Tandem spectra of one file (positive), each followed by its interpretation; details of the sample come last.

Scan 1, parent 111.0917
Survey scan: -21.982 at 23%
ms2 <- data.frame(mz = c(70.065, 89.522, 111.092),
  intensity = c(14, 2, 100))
Ion formula C6H11N2+; adduct and structure open. This scan alone may not settle the call. Estimated probability 0.97. It comes off at 12.9 min. Energy setting: 30.
Annotated peaks: 111.092 = C6H11N2+ precursor; 70.065 = C4H8N+ (loss of C2H3N)

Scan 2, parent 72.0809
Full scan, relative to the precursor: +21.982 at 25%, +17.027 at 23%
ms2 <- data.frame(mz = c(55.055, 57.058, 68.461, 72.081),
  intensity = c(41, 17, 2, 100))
Ion formula C4H10N+; adduct and structure open. Possibly formed in the source. Estimated probability 1.00. It comes off at 12.9 min. Energy setting: 30.
Annotated peaks: 72.081 = C4H10N+ precursor; 55.055 = C4H7+ (loss of NH3)

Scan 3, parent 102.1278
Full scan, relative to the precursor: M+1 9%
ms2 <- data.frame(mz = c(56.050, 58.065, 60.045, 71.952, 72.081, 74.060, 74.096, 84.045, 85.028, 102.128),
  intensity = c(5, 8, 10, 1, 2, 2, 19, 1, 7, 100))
[M+H]+ of C6H15N; best candidate, uncertain: Triethylamine, CCN(CC)CC. Class: Organonitrogen compounds. Estimated probability 0.69. It comes off at 12.9 min. Energy setting: 30.
Candidates for C6H15N [M+H]+, with the chance of each: Triethylamine, CCN(CC)CC: 69%; hexylamine, CCCCCCN: 5%; not listed: 26%
Annotated peaks: 102.128 = C6H16N+ precursor; 74.096 = C4H12N+ (loss of C2H4); 72.081 = C4H10N+ (loss of C2H6); 58.065 = C3H8N+ (loss of C3H8)

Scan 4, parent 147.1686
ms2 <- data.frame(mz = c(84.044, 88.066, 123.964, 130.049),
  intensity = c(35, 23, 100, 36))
Ion formula C7H20N3+; adduct and structure open. What was isolated is the M+1 isotope of that ion. The spectrum may be mixed. It comes off at 12.9 min. Energy setting: 30.

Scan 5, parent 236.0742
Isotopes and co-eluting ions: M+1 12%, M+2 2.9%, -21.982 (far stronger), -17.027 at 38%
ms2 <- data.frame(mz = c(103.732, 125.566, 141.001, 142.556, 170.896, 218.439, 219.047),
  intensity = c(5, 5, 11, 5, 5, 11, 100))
Ion formula C12H14NO2S+; adduct and structure open. Estimated probability 1.00. It comes off at 12.9 min. Energy setting: 30.
Annotated peaks: 219.047 = C12H11O2S+ (loss of NH3); 141.001 = C6H5O2S+ (loss of C6H9N)

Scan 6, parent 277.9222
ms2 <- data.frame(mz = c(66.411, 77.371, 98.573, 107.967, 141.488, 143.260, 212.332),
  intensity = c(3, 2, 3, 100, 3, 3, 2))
Reads as salt cluster ion (N3O9Na4+). This scan alone may not settle the call. Estimated probability 0.95. It comes off at 13.0 min. Energy setting: 30.

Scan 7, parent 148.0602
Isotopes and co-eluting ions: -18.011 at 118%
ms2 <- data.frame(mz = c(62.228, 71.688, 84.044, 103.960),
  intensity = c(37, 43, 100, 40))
Ion formula C5H10NO4+; adduct and structure open. This scan alone may not settle the call. Much of the strong signal is not assigned to this ion. It comes off at 13.0 min. Energy setting: 30.

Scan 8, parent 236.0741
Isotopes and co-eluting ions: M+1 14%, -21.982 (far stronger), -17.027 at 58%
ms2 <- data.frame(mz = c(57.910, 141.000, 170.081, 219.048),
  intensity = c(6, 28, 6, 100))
Best ion formula, uncertain: C12H14NO2S+. Estimated probability 0.76. It comes off at 13.0 min. Energy setting: 30.
Annotated peaks: 219.048 = C12H11O2S+ (loss of NH3); 141.000 = C6H5O2S+ (loss of C6H9N)

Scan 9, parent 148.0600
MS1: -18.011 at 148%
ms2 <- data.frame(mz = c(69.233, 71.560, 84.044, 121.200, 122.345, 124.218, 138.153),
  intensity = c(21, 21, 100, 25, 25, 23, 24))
Ion formula C5H10NO4+; adduct and structure open. This scan alone may not settle the call. Much of the strong signal is not assigned to this ion. It comes off at 13.0 min. Energy setting: 30.

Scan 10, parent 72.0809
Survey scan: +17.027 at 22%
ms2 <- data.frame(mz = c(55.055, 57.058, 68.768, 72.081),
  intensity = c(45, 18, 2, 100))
Ion formula C4H10N+; adduct and structure open. Possibly formed in the source. Estimated probability 1.00. It comes off at 13.1 min. Energy setting: 30.
Annotated peaks: 72.081 = C4H10N+ precursor; 55.055 = C4H7+ (loss of NH3)

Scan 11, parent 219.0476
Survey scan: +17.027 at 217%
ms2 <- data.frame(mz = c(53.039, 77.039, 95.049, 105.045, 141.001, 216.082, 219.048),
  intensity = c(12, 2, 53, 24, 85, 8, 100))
[M+H]+ of C12H10O2S, probably Diphenylsulfone, O=S(=O)(c1ccccc1)c1ccccc1. Class: Benzene and substituted derivatives. Estimated probability 0.90. It comes off at 13.1 min. Energy setting: 30.
Candidates for C12H10O2S [M+H]+, with the chance of each: Diphenylsulfone, O=S(=O)(c1ccccc1)c1ccccc1: 90%; not listed: 10%
Annotated peaks: 219.048 = C12H11O2S+ precursor; 141.001 = C6H5O2S+ (*S(=O)(=O)c1ccccc1); 95.049 = C6H7O+; 53.039 = C4H5+

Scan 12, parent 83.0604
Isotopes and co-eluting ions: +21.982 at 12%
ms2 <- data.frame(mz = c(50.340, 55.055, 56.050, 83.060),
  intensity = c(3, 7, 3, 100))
Ion C4H7N2+, likely [M+H]+ of C4H6N2; structure open. It comes off at 13.1 min. Energy setting: 30.

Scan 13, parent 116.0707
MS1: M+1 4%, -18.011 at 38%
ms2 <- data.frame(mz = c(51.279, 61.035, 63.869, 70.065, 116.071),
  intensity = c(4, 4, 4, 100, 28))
Ion formula C5H10NO2+; adduct and structure open. Class: Carboxylic acids and derivatives. This scan alone may not settle the call. Estimated probability 0.98. It comes off at 13.1 min. Energy setting: 30.
Candidates for C5H9NO2 [M+H]+, with the chance of each: Proline, O=C(O)C1CCCN1: 32%; not listed: 68%
Annotated peaks: 116.071 = C5H10NO2+ precursor; 70.065 = C4H8N+ (loss of CH2O2)

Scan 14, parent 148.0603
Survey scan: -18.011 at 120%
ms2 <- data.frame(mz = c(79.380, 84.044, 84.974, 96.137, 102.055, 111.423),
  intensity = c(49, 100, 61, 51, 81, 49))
Ion formula C5H10NO4+; adduct and structure open. Much of the strong signal is not assigned to this ion. It comes off at 13.1 min. Energy setting: 30.

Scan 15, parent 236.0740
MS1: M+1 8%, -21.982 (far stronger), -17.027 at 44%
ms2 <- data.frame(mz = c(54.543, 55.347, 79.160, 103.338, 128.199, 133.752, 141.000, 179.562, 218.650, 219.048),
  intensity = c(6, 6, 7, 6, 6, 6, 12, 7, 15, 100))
C12H10O2S, seen as [M+NH4]+; assigned to Diphenylsulfone, O=S(=O)(c1ccccc1)c1ccccc1. Class: Benzene and substituted derivatives. Estimated probability 0.95. It comes off at 13.1 min. Energy setting: 30.
Candidates for C12H10O2S [M+NH4]+, with the chance of each: Diphenylsulfone, O=S(=O)(c1ccccc1)c1ccccc1: 95%; not listed: 5%
Annotated peaks: 219.048 = C12H11O2S+ (loss of NH3); 141.000 = C6H5O2S+ (*S(=O)(=O)c1ccccc1)

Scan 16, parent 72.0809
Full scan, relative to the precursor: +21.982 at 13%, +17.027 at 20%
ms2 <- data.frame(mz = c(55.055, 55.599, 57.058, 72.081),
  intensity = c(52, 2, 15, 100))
Ion formula C4H10N+; adduct and structure open. Possibly formed in the source. Estimated probability 1.00. It comes off at 13.1 min. Energy setting: 30.
Annotated peaks: 72.081 = C4H10N+ precursor; 55.055 = C4H7+ (loss of NH3)

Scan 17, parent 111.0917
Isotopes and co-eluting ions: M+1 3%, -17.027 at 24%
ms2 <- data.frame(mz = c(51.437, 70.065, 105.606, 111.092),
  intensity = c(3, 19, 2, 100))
Ion formula C6H11N2+; adduct and structure open. This scan alone may not settle the call. Estimated probability 0.98. It comes off at 13.2 min. Energy setting: 30.
Annotated peaks: 111.092 = C6H11N2+ precursor; 70.065 = C4H8N+ (loss of C2H3N)

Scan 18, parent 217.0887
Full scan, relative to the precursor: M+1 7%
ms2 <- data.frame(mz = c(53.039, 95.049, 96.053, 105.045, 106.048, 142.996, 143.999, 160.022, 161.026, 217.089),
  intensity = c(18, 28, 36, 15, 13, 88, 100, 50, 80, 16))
Reads as magnesium adduct ion (MgC4H16N3O4Na+). Estimated probability 0.55. It comes off at 13.2 min. Energy setting: 30.

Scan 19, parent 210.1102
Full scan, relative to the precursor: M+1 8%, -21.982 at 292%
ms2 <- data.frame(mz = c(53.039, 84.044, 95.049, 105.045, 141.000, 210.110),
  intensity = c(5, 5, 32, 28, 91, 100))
Ion formula C9H17NNaO3+; adduct and structure open. Another ion of the same compound would help confirm this. It comes off at 13.2 min. Energy setting: 30.

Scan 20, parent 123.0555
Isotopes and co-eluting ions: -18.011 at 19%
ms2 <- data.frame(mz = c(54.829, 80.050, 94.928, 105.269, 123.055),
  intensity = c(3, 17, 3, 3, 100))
[M+H]+ of C6H6N2O; best candidate, uncertain: Nicotinamide, NC(=O)c1cccnc1. This scan alone may not settle the call. Estimated probability 0.56. It comes off at 13.2 min. Energy setting: 30.
Candidates for C6H6N2O [M+H]+, with the chance of each: Nicotinamide, NC(=O)c1cccnc1: 56%; Isonicotinamide, NC(=O)c1ccncc1: 13%; not listed: 31%
Annotated peaks: 123.055 = C6H7N2O+ precursor; 80.050 = C5H6N+ (loss of HNCO)

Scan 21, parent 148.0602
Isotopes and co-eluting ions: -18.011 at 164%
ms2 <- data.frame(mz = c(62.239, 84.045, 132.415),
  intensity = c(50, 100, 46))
[M+H]+ of C5H9NO4, probably glutamic acid, NC(CCC(=O)O)C(=O)O. This scan alone may not settle the call. Estimated probability 0.80. It comes off at 13.2 min. Energy setting: 30.
Candidates for C5H9NO4 [M+H]+, with the chance of each: glutamic acid, NC(CCC(=O)O)C(=O)O: 80%; not listed: 20%
Annotated peaks: 84.045 = C4H6NO+ (loss of CH2O2 + H2O)

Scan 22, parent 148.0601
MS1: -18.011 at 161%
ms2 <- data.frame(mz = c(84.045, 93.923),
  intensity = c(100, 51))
[M+H]+ of C5H9NO4; best candidate, uncertain: glutamic acid, NC(CCC(=O)O)C(=O)O. Class: Carboxylic acids and derivatives. This scan alone may not settle the call. Estimated probability 0.55. It comes off at 13.3 min. Energy setting: 30.
Candidates for C5H9NO4 [M+H]+, with the chance of each: glutamic acid, NC(CCC(=O)O)C(=O)O: 55%; threo-beta-Methylaspartic acid, CC(C(=O)O)C(N)C(=O)O: 6%; not listed: 39%
Annotated peaks: 84.045 = C4H6NO+ (loss of CH2O2 + H2O)

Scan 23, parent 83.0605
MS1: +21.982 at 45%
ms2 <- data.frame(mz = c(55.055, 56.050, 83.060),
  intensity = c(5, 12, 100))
Ion C4H7N2+, likely [M+H]+ of C4H6N2; structure open. Estimated probability 0.93. It comes off at 13.3 min. Energy setting: 30.
Candidates for C4H6N2 [M+H]+, with the chance of each: Fomepizole, Cc1cn[nH]c1: 21%; 4-methylimidazole, Cc1cnc[nH]1: 5%; N-methylpyrazole, Cn1cccn1: 4%; 5-methyl-1H-pyrazole, Cc1ccn[nH]1: 3%; 1-Methylimidazole, Cn1ccnc1: 3%; not listed: 64%
Annotated peaks: 83.060 = C4H7N2+ precursor; 56.050 = C3H6N+ (loss of HCN)

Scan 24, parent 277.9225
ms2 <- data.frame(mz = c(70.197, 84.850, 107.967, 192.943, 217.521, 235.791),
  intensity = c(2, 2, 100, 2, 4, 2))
Reads as salt cluster ion (N3O9Na4+). This scan alone may not settle the call. Estimated probability 0.95. It comes off at 13.3 min. Energy setting: 30.

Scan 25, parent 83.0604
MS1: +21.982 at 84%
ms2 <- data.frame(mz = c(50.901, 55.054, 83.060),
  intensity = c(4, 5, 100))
Ion formula C4H7N2+; adduct and structure open. This scan alone may not settle the call. It comes off at 13.4 min. Energy setting: 30.

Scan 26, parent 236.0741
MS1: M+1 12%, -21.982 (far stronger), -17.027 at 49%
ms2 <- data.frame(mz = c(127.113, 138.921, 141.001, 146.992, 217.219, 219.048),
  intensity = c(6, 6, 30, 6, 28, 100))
[M+NH4]+ of C12H10O2S, probably Diphenylsulfone, O=S(=O)(c1ccccc1)c1ccccc1. Estimated probability 0.77. It comes off at 13.4 min. Energy setting: 30.
Candidates for C12H10O2S [M+NH4]+, with the chance of each: Diphenylsulfone, O=S(=O)(c1ccccc1)c1ccccc1: 77%; not listed: 23%
Annotated peaks: 219.048 = C12H11O2S+ (loss of NH3); 141.001 = C6H5O2S+ (*S(=O)(=O)c1ccccc1)

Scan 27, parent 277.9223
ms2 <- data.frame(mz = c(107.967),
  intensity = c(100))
Reads as salt cluster ion (N3O9Na4+). This scan alone may not settle the call. Estimated probability 0.95. It comes off at 13.4 min. Energy setting: 30.

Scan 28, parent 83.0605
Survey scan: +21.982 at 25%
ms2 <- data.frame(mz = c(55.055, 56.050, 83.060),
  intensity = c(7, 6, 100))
Ion C4H7N2+, likely [M+H]+ of C4H6N2; structure open. It comes off at 13.4 min. Energy setting: 30.

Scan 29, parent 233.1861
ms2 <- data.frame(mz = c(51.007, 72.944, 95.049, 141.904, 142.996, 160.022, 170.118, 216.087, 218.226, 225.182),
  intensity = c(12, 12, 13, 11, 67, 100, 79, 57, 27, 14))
Best ion formula, uncertain: C11H25N2O3+. Much of the strong signal is not assigned to this ion. The spectrum may be mixed. It comes off at 13.4 min. Energy setting: 30.

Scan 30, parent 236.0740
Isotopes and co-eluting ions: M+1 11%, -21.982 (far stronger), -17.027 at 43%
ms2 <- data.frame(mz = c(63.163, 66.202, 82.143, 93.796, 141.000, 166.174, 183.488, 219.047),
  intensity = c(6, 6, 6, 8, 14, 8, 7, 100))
Best ion formula, uncertain: C12H14NO2S+. Estimated probability 0.89. It comes off at 13.4 min. Energy setting: 30.
Annotated peaks: 219.047 = C12H11O2S+ (loss of NH3); 141.000 = C6H5O2S+ (loss of C6H9N)

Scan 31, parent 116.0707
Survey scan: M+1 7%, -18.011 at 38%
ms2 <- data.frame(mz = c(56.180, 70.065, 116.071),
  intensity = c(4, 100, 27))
Ion C5H10NO2+, likely [M+H]+ of C5H9NO2; structure open. This scan alone may not settle the call. Estimated probability 0.73. It comes off at 13.5 min. Energy setting: 30.
Candidates for C5H9NO2 [M+H]+, with the chance of each: Proline, O=C(O)C1CCCN1: 32%; not listed: 68%
Annotated peaks: 116.071 = C5H10NO2+ precursor; 70.065 = C4H8N+ (loss of CH2O2)

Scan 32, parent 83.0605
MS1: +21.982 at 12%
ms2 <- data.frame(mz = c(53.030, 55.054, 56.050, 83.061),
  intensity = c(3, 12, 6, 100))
Ion C4H7N2+, likely [M+H]+ of C4H6N2; structure open. It comes off at 13.5 min. Energy setting: 30.

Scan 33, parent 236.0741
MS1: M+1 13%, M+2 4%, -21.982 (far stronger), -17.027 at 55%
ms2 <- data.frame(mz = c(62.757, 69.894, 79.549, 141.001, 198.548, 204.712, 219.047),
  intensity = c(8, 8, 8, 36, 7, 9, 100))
Ion formula C12H14NO2S+; adduct and structure open. Estimated probability 0.96. It comes off at 13.5 min. Energy setting: 30.
Annotated peaks: 219.047 = C12H11O2S+ (loss of NH3); 141.001 = C6H5O2S+ (loss of C6H9N)

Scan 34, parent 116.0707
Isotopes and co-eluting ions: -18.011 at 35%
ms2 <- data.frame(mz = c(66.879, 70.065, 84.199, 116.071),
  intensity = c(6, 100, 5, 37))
[M+H]+ of C5H9NO2, probably Proline, O=C(O)C1CCCN1. This scan alone may not settle the call. Estimated probability 0.84. It comes off at 13.5 min. Energy setting: 30.
Candidates for C5H9NO2 [M+H]+, with the chance of each: Proline, O=C(O)C1CCCN1: 84%; not listed: 16%
Annotated peaks: 116.071 = C5H10NO2+ precursor; 70.065 = C4H8N+ pyrrolinium (proline/pyrrolidine immonium)

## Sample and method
Source: Arabidopsis thaliana
Acquired on: Thermo Q Exactive HF hybrid Orbitrap
This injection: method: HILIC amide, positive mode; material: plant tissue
Project: Arabidopsis Nit1 knockout metabolomics
Accession: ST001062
